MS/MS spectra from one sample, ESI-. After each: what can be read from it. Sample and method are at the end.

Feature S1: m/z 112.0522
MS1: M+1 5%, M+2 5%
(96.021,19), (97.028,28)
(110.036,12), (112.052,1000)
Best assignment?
Likely formula C4H7N3O ([M-H]-, ion C4H6N3O-). RT = 1.3 min Energy setting: 40.
Peaks:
  96.021 C3H2N3O- (loss of CH4)
  97.028 C3H3N3O-•
  112.052 precursor
Chance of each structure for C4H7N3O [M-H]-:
  Creatinine, CN1CC(=O)NC1=N: 0.11
  other: 0.89

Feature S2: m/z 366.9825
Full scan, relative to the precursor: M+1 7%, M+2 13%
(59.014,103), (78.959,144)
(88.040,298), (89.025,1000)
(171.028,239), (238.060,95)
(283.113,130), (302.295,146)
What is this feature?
Formula: undetermined. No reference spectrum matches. RT = 1.3 min Energy setting: 40.

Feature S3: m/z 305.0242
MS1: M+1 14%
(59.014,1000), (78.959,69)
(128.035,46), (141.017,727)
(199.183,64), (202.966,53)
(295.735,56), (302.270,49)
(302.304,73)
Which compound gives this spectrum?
Reads as salt cluster ion (C8H12O8Na3-). RT = 1.3 min Energy setting: 40.

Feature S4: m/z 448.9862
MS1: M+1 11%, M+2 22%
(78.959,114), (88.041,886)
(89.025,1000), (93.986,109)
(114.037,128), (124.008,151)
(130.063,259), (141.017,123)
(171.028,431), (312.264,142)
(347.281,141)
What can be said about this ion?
Formula: undetermined. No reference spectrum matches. RT = 1.3 min Energy setting: 40.

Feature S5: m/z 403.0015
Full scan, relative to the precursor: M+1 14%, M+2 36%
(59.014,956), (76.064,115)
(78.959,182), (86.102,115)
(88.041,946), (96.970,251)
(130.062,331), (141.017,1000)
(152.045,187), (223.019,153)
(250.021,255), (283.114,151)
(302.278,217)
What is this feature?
Reads as salt cluster ion (C8H15O12PNa3-). RT = 1.3 min Energy setting: 40.

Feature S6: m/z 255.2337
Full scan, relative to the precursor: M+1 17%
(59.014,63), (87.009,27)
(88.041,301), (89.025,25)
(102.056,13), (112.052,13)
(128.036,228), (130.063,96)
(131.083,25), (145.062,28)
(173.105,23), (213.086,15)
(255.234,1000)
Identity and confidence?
Likely formula C16H32O2 ([M-H]-, ion C16H31O2-). RT = 1.3 min Energy setting: 40.

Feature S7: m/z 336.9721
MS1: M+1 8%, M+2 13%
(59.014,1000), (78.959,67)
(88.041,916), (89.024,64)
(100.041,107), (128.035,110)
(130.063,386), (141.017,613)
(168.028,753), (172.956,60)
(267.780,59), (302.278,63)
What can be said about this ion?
Reads as salt cluster ion (C8H12O8NaK2-). RT = 1.3 min Energy setting: 40.

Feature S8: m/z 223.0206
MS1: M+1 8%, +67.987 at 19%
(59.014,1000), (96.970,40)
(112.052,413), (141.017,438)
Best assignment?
Reads as salt cluster ion (C6H9O6Na2-). RT = 1.3 min Energy setting: 40.

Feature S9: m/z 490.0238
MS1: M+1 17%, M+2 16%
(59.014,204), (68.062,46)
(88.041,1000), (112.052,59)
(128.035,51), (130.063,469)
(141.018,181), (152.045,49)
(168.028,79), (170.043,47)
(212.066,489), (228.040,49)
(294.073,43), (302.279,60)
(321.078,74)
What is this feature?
Ranked ion formulas (unconfirmed): C15H12N3O16- (score 0.31, explains 84%). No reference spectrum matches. RT = 1.3 min Energy setting: 40.

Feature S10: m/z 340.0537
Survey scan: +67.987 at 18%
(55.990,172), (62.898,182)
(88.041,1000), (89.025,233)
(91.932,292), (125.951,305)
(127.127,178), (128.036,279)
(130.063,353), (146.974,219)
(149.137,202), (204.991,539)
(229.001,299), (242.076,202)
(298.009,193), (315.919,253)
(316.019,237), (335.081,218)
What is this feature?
Precursor loses H3PO4 to 242.076. Formula: undetermined. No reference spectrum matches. RT = 1.3 min Energy setting: 40.

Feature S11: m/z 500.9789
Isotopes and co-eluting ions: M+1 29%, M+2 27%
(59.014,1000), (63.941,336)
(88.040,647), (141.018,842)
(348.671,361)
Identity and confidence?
Reads as salt cluster ion (C12H18O12Na3K2-). This scan alone may not settle the call. RT = 1.3 min Energy setting: 40.

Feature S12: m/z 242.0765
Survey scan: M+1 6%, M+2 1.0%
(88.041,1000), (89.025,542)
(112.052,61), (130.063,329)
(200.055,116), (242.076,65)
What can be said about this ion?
Formula: undetermined. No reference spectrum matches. RT = 1.3 min Energy setting: 40.

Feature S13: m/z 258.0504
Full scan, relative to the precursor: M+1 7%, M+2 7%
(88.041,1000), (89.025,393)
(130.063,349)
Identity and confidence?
Formula: undetermined. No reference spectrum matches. RT = 1.3 min Energy setting: 40.

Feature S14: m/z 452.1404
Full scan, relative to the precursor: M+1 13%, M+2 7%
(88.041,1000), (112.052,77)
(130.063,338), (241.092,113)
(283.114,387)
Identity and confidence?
Formula: undetermined. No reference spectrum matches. RT = 1.3 min Energy setting: 40.

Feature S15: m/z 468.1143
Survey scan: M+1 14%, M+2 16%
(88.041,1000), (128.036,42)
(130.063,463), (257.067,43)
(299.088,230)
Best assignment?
Formula: undetermined. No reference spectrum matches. RT = 1.3 min Energy setting: 40.

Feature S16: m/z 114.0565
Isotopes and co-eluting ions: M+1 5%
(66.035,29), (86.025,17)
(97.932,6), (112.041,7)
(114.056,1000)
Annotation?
[M-H]- of C5H9NO2; a weak lead is Proline, O=C(O)C1CCCN1 or something close to it. RT = 1.3 min Energy setting: 40.
Peaks:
  66.035 C4H4N- (loss of CH4O2)
  86.025 C3H4NO2- (loss of C2H4)
  114.056 precursor
Chance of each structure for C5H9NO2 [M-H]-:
  Proline, O=C(O)C1CCCN1: 0.46
  other: 0.54

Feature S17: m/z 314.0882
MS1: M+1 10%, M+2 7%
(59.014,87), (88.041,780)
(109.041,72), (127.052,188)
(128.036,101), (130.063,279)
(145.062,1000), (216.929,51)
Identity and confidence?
Formula: undetermined. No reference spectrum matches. RT = 1.3 min Energy setting: 40.

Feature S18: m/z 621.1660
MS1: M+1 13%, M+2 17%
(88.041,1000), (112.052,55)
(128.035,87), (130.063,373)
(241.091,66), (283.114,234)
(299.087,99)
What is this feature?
Formula: undetermined. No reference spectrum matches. RT = 1.3 min Energy setting: 40.

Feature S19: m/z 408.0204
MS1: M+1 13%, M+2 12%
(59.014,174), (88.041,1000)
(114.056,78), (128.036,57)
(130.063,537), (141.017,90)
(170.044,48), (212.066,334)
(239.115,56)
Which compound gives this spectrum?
Formula: undetermined. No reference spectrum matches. RT = 1.3 min Energy setting: 40.

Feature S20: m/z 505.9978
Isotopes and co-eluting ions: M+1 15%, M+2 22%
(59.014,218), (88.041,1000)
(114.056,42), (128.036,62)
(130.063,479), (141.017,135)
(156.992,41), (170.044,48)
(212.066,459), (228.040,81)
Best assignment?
Formula: undetermined. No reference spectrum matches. RT = 1.3 min Energy setting: 40.

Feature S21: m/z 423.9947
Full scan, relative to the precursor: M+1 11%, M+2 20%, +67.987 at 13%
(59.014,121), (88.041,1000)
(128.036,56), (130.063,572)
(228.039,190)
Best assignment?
Formula: undetermined. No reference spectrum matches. RT = 1.3 min Energy setting: 40.

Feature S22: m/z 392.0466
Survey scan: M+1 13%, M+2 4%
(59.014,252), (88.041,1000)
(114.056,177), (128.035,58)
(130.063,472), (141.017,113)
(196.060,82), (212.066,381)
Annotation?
Formula: undetermined. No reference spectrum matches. RT = 1.3 min Energy setting: 40.

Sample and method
Organism or sample type: Mus musculus
MS platform: Thermo Q Exactive HF hybrid Orbitrap
Material: anterior cingulate cortex
Genotype: Shank3b knockout
Sample metadata: treatment: KO; sample source: Anterior Cingulate Cortex; chromatography: Reversed phase; Thermo Hypersil GOLD aQ (100 x 2.1mm,1.9um)
Dataset: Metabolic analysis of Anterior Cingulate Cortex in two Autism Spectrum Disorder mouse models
